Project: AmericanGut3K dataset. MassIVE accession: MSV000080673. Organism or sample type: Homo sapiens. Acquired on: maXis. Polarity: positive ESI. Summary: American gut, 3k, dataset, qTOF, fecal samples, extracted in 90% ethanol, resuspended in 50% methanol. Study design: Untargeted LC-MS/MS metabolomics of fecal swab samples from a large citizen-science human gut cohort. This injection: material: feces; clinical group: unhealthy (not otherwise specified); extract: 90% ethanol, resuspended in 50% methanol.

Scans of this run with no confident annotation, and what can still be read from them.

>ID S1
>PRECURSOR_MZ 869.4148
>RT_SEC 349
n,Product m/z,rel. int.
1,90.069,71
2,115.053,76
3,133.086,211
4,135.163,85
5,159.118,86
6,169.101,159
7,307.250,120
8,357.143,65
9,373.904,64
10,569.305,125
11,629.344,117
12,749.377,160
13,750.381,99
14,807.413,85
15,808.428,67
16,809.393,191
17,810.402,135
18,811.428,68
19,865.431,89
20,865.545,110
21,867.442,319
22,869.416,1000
Losses from the precursor: C2H4O2 to 809.393. Low-mass fragments fit 169.101 C13H13+, 115.053 C9H7+.

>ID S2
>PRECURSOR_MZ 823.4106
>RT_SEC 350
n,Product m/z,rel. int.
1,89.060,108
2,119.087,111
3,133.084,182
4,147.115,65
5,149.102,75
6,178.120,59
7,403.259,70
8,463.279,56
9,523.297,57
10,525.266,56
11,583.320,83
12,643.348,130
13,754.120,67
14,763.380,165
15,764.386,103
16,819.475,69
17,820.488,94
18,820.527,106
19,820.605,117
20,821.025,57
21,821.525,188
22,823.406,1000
Tentative composition C40H64NaO16+.

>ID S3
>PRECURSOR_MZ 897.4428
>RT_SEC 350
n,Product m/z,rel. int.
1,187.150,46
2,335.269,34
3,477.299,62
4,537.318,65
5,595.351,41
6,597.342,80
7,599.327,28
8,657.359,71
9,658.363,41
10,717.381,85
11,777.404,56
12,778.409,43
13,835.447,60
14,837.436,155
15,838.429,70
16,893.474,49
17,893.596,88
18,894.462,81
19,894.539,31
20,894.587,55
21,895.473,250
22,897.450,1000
Losses from the precursor: C6H12O6 to 717.381.
